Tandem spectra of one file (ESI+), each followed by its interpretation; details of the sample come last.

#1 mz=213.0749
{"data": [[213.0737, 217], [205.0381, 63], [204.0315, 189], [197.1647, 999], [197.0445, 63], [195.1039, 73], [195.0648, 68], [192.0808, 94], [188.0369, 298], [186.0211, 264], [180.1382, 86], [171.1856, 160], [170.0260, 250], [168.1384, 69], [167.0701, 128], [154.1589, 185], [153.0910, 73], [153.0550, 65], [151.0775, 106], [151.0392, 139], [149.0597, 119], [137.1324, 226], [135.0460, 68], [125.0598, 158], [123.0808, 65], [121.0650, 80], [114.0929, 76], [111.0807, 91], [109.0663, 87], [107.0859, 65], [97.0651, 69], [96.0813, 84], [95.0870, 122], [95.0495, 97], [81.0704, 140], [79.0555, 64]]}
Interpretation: Composition C10H13O5+; not identified further. This scan alone may not settle the call. Some main peaks are unassigned, so the spectrum may be mixed. Observed at 1.1 min.

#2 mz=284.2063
{"data": [[267.1608, 57], [245.0116, 21], [240.1523, 138], [239.1487, 999, "C10H23O6+ loss of C2H7N"], [239.1262, 48], [239.1152, 39], [195.1255, 32], [177.1124, 83], [151.0988, 30], [134.0913, 40], [133.0859, 542], [116.0720, 28], [114.0917, 92], [103.0404, 33], [90.0640, 27], [89.0602, 600, "C4H9O2+"]]}
Interpretation: Tentatively 3,6,9,12,15-Pentaoxaheptadecan-1-ol, CCOCCOCCOCCOCCOCCO (C12H26O6, [M+NH4]+). Likely class: Organooxygen compounds. Estimated probability 0.53. Observed at 1.1 min.
Structure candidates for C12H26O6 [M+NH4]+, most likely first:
- 3,6,9,12,15-Pentaoxaheptadecan-1-ol, CCOCCOCCOCCOCCOCCO 53%
- something else 47%

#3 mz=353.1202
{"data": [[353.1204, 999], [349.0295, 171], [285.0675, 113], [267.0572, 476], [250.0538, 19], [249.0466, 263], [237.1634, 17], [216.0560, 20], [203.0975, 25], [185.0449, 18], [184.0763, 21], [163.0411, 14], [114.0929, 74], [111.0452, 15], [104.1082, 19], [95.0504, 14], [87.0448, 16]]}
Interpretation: Composition C15H22NaO8+; not identified further. This ion alone may not settle the call. Some main peaks are unassigned, so the spectrum may be mixed. Observed at 1.1 min.

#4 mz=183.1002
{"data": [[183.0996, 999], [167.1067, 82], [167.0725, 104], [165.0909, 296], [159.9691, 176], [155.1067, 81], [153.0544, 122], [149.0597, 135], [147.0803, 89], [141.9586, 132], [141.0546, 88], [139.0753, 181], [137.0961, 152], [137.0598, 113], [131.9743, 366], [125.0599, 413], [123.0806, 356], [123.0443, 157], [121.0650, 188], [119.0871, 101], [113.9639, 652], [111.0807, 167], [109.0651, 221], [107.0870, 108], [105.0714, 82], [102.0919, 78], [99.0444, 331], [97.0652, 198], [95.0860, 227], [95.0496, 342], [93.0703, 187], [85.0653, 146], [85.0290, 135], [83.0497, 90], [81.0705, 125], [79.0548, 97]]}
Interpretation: Neutral losses: H2O to 165.0909, CH2O2 to 137.0961, C2H6O to 137.0598, C2H4O2 to 123.0806. Low-mass fragments fit 155.1067 C9H15O2+, 141.0546 C7H9O3+, 137.0961 C9H13O+, 125.0599 C7H9O2+, 123.0806 C8H11O+, 123.0443 C7H7O2+, 121.0650 C8H9O+, 111.0807 C7H11O+, 109.0651 C7H9O+, 102.0919 C5H12NO+, 99.0444 C5H7O2+, 97.0652 C6H9O+, 95.0860 C7H11+, 95.0496 C6H7O+, 93.0703 C7H9+, 85.0653 C5H9O+, 85.0290 C4H5O2+, 83.0497 C5H7O+, 81.0705 C6H9+, 79.0548 C6H7+. Observed at 1.1 min.

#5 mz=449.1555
{"data": [[304.0891, 232], [303.0860, 999, "C16H15O6+"], [303.0534, 47], [285.0798, 43], [205.1000, 44], [193.0521, 47], [188.0734, 95], [181.0495, 81, "C9H9O4+"], [165.0546, 64, "C9H9O3+"], [152.0435, 36], [151.0390, 377, "C8H7O3+"], [148.0815, 41], [147.0763, 695, "C5H11N2O3+"], [147.0445, 70, "C9H7O2+"], [139.0388, 91, "C7H7O3+"], [130.0499, 367, "C5H8NO3+"], [123.0442, 142, "C7H7O2+"], [84.0457, 96]]}
Interpretation: Likely formula C21H24N2O9 ([M+H]+, ion C21H25N2O9+). Estimated probability 0.88. Observed at 1.1 min.
Structure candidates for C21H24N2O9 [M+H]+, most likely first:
- NC(=O)CCC(NCc1c(O)cc(O)c2c1OC(c1ccc(O)c(O)c1)C(O)C2)C(=O)O (in silico) 15%
- something else 85%

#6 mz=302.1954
{"data": [[302.1959, 794, "precursor"], [198.1506, 20], [193.0517, 37], [187.0990, 52], [181.0511, 37], [173.0925, 81], [172.0610, 67, "C7H10NO4+"], [165.0565, 46], [163.0406, 20], [151.0390, 208, "C8H7O3+"], [147.0459, 43], [145.0991, 97], [140.0719, 21], [139.0404, 43], [137.0613, 50], [128.1084, 46], [128.0717, 22], [123.1169, 312, "C9H15+"], [123.0442, 87, "C7H7O2+"], [116.0707, 121, "C5H10NO2+"], [115.0882, 60], [114.0565, 35], [103.0951, 82], [102.0917, 999, "C5H12NO+"], [100.0772, 47], [99.0454, 41], [97.0659, 21], [97.0298, 21], [89.0722, 20], [86.0977, 58], [84.0820, 49], [81.0712, 58]]}
Interpretation: Tentatively CC1(C)CC(OC(=O)CCC(=O)O)CC(C)(C)N1CCO (C15H27NO5, [M+H]+). Estimated probability 0.69. Observed at 1.1 min.
Structure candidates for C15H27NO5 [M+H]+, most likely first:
- CC1(C)CC(OC(=O)CCC(=O)O)CC(C)(C)N1CCO 69%
- something else 31%

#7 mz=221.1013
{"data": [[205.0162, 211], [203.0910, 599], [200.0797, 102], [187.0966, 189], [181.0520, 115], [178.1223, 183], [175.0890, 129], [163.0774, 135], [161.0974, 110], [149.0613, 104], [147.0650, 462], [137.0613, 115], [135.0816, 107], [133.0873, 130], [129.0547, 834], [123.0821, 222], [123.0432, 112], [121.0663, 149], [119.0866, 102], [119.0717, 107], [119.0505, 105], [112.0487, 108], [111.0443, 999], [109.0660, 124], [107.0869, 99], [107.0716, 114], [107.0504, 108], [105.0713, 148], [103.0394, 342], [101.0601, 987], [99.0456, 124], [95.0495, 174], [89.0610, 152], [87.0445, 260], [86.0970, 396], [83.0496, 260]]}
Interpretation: Neutral losses: H2O to 203.0910. Low-mass fragments fit 129.0547 C6H9O3+, 103.0394 C4H7O3+, 101.0601 C5H9O2+, 95.0495 C6H7O+, 87.0445 C4H7O2+, 86.0970 C5H12N+, 83.0496 C5H7O+. Possible markers: 86.0970 (leucine or isoleucine immonium). Observed at 1.2 min.

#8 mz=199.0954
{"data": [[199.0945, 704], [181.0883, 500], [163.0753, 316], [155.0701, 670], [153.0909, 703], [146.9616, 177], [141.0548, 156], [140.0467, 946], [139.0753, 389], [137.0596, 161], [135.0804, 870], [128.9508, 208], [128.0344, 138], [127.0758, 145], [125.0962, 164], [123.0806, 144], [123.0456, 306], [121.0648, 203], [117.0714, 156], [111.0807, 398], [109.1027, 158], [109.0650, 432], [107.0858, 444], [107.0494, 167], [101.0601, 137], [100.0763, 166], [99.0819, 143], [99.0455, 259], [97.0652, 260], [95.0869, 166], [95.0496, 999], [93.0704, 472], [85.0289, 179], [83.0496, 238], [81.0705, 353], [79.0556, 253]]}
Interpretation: Neutral losses: 2 H2O to 163.0753, CH2O2 to 153.0909, C2H4O2 to 139.0753, CH2O2 + H2O to 135.0804. Low-mass fragments fit 141.0548 C7H9O3+, 128.0344 C5H6NO3+, 127.0758 C7H11O2+, 125.0962 C8H13O+, 123.0806 C8H11O+, 121.0648 C8H9O+, 111.0807 C7H11O+, 109.0650 C7H9O+, 107.0858 C8H11+, 107.0494 C7H7O+, 101.0601 C5H9O2+, 97.0652 C6H9O+, 95.0496 C6H7O+, 93.0704 C7H9+, 85.0289 C4H5O2+, 83.0496 C5H7O+, 81.0705 C6H9+. Observed at 1.2 min.

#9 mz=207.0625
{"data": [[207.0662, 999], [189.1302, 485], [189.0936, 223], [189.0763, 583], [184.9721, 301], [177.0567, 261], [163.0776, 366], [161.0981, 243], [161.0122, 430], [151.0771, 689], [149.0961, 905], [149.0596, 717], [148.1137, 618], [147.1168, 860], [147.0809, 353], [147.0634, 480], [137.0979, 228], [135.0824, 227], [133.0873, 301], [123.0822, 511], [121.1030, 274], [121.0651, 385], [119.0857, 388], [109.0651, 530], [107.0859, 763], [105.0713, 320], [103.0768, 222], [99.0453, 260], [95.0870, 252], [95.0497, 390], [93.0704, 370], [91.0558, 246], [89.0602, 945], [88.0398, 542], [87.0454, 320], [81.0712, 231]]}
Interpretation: Low-mass fragments fit 121.0651 C8H9O+, 109.0651 C7H9O+, 107.0859 C8H11+, 95.0497 C6H7O+, 93.0704 C7H9+, 89.0602 C4H9O2+, 88.0398 C3H6NO2+. Possible markers: 89.0602 (polyethylene glycol unit). Observed at 1.2 min.

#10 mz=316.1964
{"data": [[263.1484, 72, "C12H23O6+ loss of 2 H2O + NH3"], [176.0998, 26], [175.0963, 275], [157.0858, 35], [141.0909, 94, "C8H13O2+"], [131.0702, 70, "C6H11O3+"], [97.0651, 36], [89.0600, 44, "C4H9O2+"], [88.0479, 50], [87.0445, 999, "C4H7O2+"]]}
Interpretation: Best ion formula, uncertain: C12H30NO8+. Estimated probability 0.66. Observed at 1.2 min.

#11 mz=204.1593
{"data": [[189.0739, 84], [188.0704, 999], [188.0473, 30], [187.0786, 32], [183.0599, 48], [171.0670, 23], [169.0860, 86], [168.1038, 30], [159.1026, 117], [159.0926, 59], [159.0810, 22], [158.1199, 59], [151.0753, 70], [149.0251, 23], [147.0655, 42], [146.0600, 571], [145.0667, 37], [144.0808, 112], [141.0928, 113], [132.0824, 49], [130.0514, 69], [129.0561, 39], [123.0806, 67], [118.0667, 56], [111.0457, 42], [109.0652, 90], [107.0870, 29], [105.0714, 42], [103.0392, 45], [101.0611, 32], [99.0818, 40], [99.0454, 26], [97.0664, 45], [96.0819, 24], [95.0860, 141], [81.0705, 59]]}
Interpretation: Best ion formula, uncertain: C10H22NO3+. Some main peaks are unassigned, so the spectrum may be mixed. Observed at 1.2 min.

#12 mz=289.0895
{"data": [[289.0890, 999, "precursor"], [273.0996, 8], [271.1231, 11], [245.0448, 17], [232.0910, 10], [231.0838, 119, "C8H16NaO6+ loss of C2H2O2"], [231.0631, 6], [230.0804, 17], [212.0740, 9], [209.1206, 8], [183.1595, 12], [171.1012, 66, "C9H15O3+"], [151.0773, 13], [139.0389, 26, "C7H7O3+"], [135.0455, 9], [127.0390, 24, "C6H7O3+"], [123.0442, 18, "C7H7O2+"], [109.0659, 8], [109.0296, 8], [103.0404, 10], [99.0455, 14], [97.0294, 7, "C5H5O2+"], [95.0505, 9], [85.0289, 13, "C4H5O2+"], [81.0711, 9]]}
Interpretation: Best ion formula, uncertain: C10H18NaO8+. This ion alone may not settle the call. Estimated probability 0.67. Observed at 1.2 min.

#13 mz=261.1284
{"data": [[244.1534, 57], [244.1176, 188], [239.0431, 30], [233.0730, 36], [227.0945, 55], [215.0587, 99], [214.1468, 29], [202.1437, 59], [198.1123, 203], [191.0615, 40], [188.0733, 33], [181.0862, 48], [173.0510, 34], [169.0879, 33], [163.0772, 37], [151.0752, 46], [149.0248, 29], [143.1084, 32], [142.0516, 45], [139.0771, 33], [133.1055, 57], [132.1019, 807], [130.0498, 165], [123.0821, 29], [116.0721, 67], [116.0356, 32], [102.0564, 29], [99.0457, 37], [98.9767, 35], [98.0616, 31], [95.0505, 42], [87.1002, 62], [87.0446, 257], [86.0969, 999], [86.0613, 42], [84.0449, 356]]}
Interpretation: Low-mass fragments fit 132.1019 C6H14NO2+, 130.0498 C5H8NO3+, 87.0446 C4H7O2+, 86.0969 C5H12N+, 84.0449 C4H6NO+. Possible markers: 86.0969 (leucine or isoleucine immonium), 84.0449 (glutamate or glutamine fragment). Observed at 1.2 min.

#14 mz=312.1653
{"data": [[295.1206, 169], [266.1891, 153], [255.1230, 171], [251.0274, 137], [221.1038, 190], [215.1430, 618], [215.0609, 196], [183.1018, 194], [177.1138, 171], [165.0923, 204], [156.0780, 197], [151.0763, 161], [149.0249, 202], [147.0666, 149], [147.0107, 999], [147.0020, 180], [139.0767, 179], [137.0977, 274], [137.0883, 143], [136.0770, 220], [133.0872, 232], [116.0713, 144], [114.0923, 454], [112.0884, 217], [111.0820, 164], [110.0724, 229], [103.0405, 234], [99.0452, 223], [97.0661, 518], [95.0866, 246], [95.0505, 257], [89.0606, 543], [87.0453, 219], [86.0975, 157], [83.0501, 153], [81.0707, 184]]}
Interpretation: Low-mass fragments fit 147.0666 C7H7N4+, 116.0713 C5H10NO2+, 81.0707 C6H9+. Observed at 1.2 min.

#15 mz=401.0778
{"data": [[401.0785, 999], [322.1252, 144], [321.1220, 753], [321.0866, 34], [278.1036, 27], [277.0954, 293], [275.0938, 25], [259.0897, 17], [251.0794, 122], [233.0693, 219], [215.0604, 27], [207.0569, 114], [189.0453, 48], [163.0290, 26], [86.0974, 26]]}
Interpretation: Ranked ion formulas (unconfirmed): C12H22N2O9PS+, score 0.20; C19H17N2O6S+, score 0.10; C17H18N2NaO6S+, score 0.09. Neutral losses: SO3 to 321.1220. Observed at 1.2 min.

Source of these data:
Source: Homo sapiens
Mass spectrometer: Q Exactive
Study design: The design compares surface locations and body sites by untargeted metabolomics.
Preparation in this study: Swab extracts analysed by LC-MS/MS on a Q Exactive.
Material: skin swab
Title: MS Human habitat Group 3
Keywords: Human Habitats, Environmental Chemistry, GNPS, MS 2016
